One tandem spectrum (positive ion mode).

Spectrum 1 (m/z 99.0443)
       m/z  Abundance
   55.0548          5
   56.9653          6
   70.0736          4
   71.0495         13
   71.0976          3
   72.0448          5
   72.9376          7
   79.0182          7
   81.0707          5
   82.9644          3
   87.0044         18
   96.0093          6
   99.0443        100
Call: The ion is C5H7O2+. This scan alone may not settle the call. tR 136 s.

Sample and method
Organism or sample type: Homo sapiens
Mass spectrometer: Q Exactive
Treatment: peroxymonosulfate bleaching
Method: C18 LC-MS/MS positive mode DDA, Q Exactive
Material: tooth crown (enamel and dentin)
Study: phase 3 300 human teeth samples
